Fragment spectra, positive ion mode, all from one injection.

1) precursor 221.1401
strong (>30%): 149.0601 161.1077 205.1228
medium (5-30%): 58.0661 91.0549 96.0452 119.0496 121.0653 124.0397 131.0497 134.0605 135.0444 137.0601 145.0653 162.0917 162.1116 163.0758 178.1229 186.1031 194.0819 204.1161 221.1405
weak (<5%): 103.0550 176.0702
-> Losses from the precursor: H2O + NH3 to 186.1031. Low-mass fragments fit 162.0917 C10H12NO+, 161.1077 C10H13N2+, 134.0605 C8H8NO+, 96.0452 C5H6NO+. Formula: undetermined. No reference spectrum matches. RT = 382 s

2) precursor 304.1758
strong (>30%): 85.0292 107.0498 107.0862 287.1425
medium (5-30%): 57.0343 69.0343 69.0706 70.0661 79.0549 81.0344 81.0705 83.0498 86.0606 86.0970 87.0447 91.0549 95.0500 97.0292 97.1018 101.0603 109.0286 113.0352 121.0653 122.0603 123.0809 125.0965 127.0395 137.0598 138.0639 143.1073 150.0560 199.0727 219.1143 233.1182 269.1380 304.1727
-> Likely formula C14H22O6 ([M+NH4]+, ion C14H26NO6+). RT = 381 s.
Peak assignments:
57.0343 C3H5O+
69.0343 C4H5O+
69.0706 C5H9+
79.0549 C6H7+
81.0344 C5H5O+
81.0705 C6H9+
83.0498 C5H7O+
85.0292 C4H5O2+
87.0447 C4H7O2+
91.0549 C7H7+
95.0500 C6H7O+
97.0292 C5H5O2+
97.1018 C7H13+
101.0603 C5H9O2+
107.0498 C7H7O+
107.0862 C8H11+
109.0286 C6H5O2+
121.0653 C8H9O+
123.0809 C8H11O+
125.0965 C8H13O+
127.0395 C6H7O3+
137.0598 C8H9O2+
143.1073 C8H15O2+
150.0560 C8H8NO2+
233.1182 C14H17O3+

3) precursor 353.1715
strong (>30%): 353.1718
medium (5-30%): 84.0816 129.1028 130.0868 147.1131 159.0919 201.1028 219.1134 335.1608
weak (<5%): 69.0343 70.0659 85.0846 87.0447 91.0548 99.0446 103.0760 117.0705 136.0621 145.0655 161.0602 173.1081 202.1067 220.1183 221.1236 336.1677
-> Likely formula C17H24N2O6 ([M+H]+, ion C17H25N2O6+). Likely class: Carboxylic acids and derivatives. This scan alone may not settle the call. RT = 382 s.
Peak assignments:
69.0343 C4H5O+
70.0659 C4H8N+
84.0816 C5H10N+
87.0447 C4H7O2+
91.0548 C7H7+
99.0446 C5H7O2+
103.0760 C5H11O2+
117.0705 C9H9+
129.1028 C6H13N2O+
130.0868 C6H12NO2+
136.0621 C4H10NO4+
145.0655 C10H9O+
147.1131 C6H15N2O2+
159.0919 C10H11N2+
161.0602 C10H9O2+
173.1081 C11H13N2+
201.1028 C12H13N2O+
219.1134 C12H15N2O2+
353.1718 C17H25N2O6+ (precursor)

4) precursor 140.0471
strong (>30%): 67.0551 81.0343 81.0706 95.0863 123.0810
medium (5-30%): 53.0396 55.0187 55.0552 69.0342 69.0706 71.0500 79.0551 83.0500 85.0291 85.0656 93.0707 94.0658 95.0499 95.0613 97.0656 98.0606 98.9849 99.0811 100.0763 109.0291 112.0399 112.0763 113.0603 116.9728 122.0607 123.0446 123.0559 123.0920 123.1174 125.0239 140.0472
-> Low-mass fragments fit 125.0239 C6H5O3+, 123.0446 C7H7O2+, 112.0399 C5H6NO2+, 109.0291 C6H5O2+, 95.0499 C6H7O+, 85.0656 C5H9O+, 85.0291 C4H5O2+, 83.0500 C5H7O+, 81.0343 C5H5O+, 79.0551 C6H7+, 71.0500 C4H7O+, 69.0706 C5H9+, 69.0342 C4H5O+. Formula: undetermined. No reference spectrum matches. RT = 380 s

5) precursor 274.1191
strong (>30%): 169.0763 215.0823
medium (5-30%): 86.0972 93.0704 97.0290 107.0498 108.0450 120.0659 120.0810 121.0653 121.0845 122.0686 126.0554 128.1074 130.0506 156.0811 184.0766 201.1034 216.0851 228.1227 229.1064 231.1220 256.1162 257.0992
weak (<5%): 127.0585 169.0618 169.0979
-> Best ion formula, uncertain: C14H16N3O3+. Another ion of the same compound would help confirm this. RT = 380 s.
Peak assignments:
93.0704 C7H9+
97.0290 C5H5O2+
107.0498 C7H7O+
108.0450 C6H6NO+
120.0659 C4H10NO3+
120.0810 C8H10N+
121.0653 C8H9O+
126.0554 C6H8NO2+
130.0506 C5H8NO3+
156.0811 C11H10N+
169.0618 C7H9N2O3+
169.0763 C11H9N2+
169.0979 C8H13N2O2+
184.0766 C12H10NO+
201.1034 C12H13N2O+
215.0823 C12H11N2O2+

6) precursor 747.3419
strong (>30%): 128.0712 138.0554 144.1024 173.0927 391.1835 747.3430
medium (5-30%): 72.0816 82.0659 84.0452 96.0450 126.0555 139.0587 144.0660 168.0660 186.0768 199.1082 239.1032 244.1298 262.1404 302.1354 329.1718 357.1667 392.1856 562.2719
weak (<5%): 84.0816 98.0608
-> Likely formula C31H50N6O15 ([M+H]+, ion C31H51N6O15+). RT = 382 s.
Peak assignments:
72.0816 C4H10N+
82.0659 C5H8N+
84.0452 C4H6NO+
84.0816 C5H10N+
96.0450 C5H6NO+
98.0608 C5H8NO+
126.0555 C6H8NO2+
128.0712 C6H10NO2+
138.0554 C7H8NO2+
144.0660 C6H10NO3+
144.1024 C7H14NO2+
168.0660 C8H10NO3+
173.0927 C7H13N2O3+
186.0768 C8H12NO4+
199.1082 C9H15N2O3+
239.1032 C11H15N2O4+
244.1298 C10H18N3O4+
262.1404 C10H20N3O5+
302.1354 C12H20N3O6+
329.1718 C15H25N2O6+
747.3430 C31H51N6O15+ (precursor)

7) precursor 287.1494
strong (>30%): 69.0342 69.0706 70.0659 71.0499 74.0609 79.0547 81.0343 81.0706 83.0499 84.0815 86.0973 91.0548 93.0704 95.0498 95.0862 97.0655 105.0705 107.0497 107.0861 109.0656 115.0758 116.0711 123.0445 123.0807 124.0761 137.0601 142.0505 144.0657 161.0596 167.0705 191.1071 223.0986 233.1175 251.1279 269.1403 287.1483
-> Losses from the precursor: H2O to 269.1403, 2 H2O to 251.1279, 3 H2O to 233.1175, C6H12O6 to 107.0861. Low-mass fragments fit 124.0761 C7H10NO+, 123.0807 C8H11O+, 123.0445 C7H7O2+, 116.0711 C5H10NO2+, 115.0758 C6H11O2+, 109.0656 C7H9O+, 107.0861 C8H11+, 107.0497 C7H7O+, 105.0705 C8H9+, 97.0655 C6H9O+, 95.0862 C7H11+, 95.0498 C6H7O+, 93.0704 C7H9+, 91.0548 C7H7+, 86.0973 C5H12N+, 84.0815 C5H10N+, 83.0499 C5H7O+, 81.0706 C6H9+, 81.0343 C5H5O+, 79.0547 C6H7+, 74.0609 C3H8NO+, 71.0499 C4H7O+, 70.0659 C4H8N+, 69.0706 C5H9+, 69.0342 C4H5O+. Formula: undetermined. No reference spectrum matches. RT = 377 s

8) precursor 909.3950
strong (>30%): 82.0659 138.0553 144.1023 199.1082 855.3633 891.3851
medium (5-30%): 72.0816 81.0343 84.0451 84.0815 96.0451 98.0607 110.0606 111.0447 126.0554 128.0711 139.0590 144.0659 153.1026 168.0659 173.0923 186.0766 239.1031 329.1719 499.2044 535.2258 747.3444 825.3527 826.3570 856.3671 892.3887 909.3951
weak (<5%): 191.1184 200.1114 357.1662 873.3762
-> Low-mass fragments fit 168.0659 C8H10NO3+, 153.1026 C8H13N2O+, 144.1023 C7H14NO2+, 144.0659 C6H10NO3+, 138.0553 C7H8NO2+, 128.0711 C6H10NO2+, 126.0554 C6H8NO2+, 111.0447 C6H7O2+, 110.0606 C6H8NO+, 98.0607 C5H8NO+, 96.0451 C5H6NO+, 84.0815 C5H10N+, 84.0451 C4H6NO+, 82.0659 C5H8N+, 81.0343 C5H5O+, 72.0816 C4H10N+. Formula: undetermined. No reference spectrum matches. RT = 376 s

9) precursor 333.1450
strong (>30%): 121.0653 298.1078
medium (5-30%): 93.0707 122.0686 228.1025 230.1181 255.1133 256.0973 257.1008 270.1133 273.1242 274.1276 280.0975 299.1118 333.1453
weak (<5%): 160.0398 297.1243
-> Best ion formula, uncertain: C17H21N2O5+. RT = 379 s.
Peak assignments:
93.0707 C7H9+
121.0653 C8H9O+
160.0398 C9H6NO2+
228.1025 C14H14NO2+
230.1181 C14H16NO2+
255.1133 C15H15N2O2+
256.0973 C15H14NO3+
270.1133 C16H16NO3+
273.1242 C15H17N2O3+
280.0975 C17H14NO3+
297.1243 C17H17N2O3+
333.1453 C17H21N2O5+ (precursor)

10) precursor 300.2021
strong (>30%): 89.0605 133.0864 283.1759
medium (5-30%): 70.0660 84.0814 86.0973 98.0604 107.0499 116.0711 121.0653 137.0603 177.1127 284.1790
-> Likely Hexaethylene glycol, OCCOCCOCCOCCOCCOCCO (C12H26O7, [M+NH4]+). Likely class: Organooxygen compounds. RT = 381 s.
Chance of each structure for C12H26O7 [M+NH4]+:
Hexaethylene glycol, OCCOCCOCCOCCOCCOCCO 81%
none of these 19%
Peak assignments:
89.0605 C4H9O2+ (*CCOCCO)
107.0499 C7H7O+
121.0653 C8H9O+
133.0864 C6H13O3+ (*CCOCCOCCO)
137.0603 C8H9O2+
283.1759 C12H27O7+

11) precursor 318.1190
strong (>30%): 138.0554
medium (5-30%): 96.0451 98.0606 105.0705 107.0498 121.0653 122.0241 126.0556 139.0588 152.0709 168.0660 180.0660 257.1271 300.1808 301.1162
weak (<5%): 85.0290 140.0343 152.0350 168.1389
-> Best ion formula, uncertain: C13H20NO8+. RT = 377 s.
Peak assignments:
85.0290 C4H5O2+
96.0451 C5H6NO+
98.0606 C5H8NO+
105.0705 C8H9+
107.0498 C7H7O+
121.0653 C8H9O+
122.0241 C6H4NO2+
126.0556 C6H8NO2+
138.0554 C7H8NO2+
140.0343 C6H6NO3+
152.0350 C7H6NO3+
152.0709 C8H10NO2+
168.0660 C8H10NO3+
168.1389 C10H18NO+
180.0660 C9H10NO3+
301.1162 C13H19NO7+•

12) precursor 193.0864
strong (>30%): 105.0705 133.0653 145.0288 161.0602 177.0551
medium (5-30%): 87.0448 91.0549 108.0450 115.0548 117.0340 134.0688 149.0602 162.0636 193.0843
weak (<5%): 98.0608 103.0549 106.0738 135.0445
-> Composition C11H13O3+; not identified further. This scan alone may not settle the call. RT = 377 s.
Peak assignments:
87.0448 C4H7O2+
91.0549 C7H7+
103.0549 C8H7+
105.0705 C8H9+
115.0548 C9H7+
117.0340 C8H5O+
133.0653 C9H9O+
135.0445 C8H7O2+
145.0288 C9H5O2+
149.0602 C9H9O2+
161.0602 C10H9O2+
177.0551 C10H9O3+

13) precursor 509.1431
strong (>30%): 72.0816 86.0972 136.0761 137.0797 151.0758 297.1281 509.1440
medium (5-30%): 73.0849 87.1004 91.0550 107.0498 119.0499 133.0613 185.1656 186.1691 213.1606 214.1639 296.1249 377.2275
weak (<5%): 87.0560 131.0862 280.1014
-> Low-mass fragments fit 136.0761 C8H10NO+, 107.0498 C7H7O+, 91.0550 C7H7+, 86.0972 C5H12N+, 72.0816 C4H10N+. Formula: undetermined. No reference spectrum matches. RT = 379 s

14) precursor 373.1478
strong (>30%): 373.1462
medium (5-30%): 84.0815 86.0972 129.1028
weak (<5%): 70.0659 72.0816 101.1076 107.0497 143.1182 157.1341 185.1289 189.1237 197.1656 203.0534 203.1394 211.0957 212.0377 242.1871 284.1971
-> Low-mass fragments fit 157.1341 C8H17N2O+, 143.1182 C7H15N2O+, 129.1028 C6H13N2O+, 107.0497 C7H7O+, 101.1076 C5H13N2+, 86.0972 C5H12N+, 84.0815 C5H10N+, 72.0816 C4H10N+, 70.0659 C4H8N+. Formula: undetermined. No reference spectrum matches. RT = 378 s

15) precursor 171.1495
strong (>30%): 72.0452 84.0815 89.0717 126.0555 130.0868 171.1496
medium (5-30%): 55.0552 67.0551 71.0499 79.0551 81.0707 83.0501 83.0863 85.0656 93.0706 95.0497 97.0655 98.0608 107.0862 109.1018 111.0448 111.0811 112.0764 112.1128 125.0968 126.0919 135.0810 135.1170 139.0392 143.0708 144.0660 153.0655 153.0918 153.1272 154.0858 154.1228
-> Likely formula C9H18N2O ([M+H]+, ion C9H19N2O+). RT = 381 s.
Chance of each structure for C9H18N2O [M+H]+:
3-Cyclohexyl-1,1-dimethylurea, CN(C)C(=O)NC1CCCCC1 18%
none of these 82%
Peak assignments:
55.0552 C4H7+
67.0551 C5H7+
71.0499 C4H7O+
72.0452 C3H6NO+
79.0551 C6H7+
81.0707 C6H9+
83.0501 C5H7O+
83.0863 C6H11+
84.0815 C5H10N+
85.0656 C5H9O+
89.0717 C3H9N2O+
93.0706 C7H9+
97.0655 C6H9O+
98.0608 C5H8NO+
107.0862 C8H11+
109.1018 C8H13+
111.0811 C7H11O+
112.0764 C6H10NO+
112.1128 C7H14N+
125.0968 C8H13O+
126.0919 C7H12NO+
154.1228 C9H16NO+
171.1496 C9H19N2O+ (precursor)

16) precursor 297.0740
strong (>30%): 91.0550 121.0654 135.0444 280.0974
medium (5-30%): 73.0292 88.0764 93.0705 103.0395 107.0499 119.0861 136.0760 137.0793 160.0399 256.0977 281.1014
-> Best ion formula, uncertain: C12H18KO6+. Another ion of the same compound would help confirm this. RT = 381 s.
Peak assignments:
73.0292 C3H5O2+
91.0550 C7H7+
93.0705 C7H9+
103.0395 C4H7O3+
107.0499 C7H7O+
119.0861 C9H11+
121.0654 C8H9O+
135.0444 C8H7O2+

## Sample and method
Sample origin: Cyrtopodium glutiniferum
MS platform: Q Exactive Plus
Preparation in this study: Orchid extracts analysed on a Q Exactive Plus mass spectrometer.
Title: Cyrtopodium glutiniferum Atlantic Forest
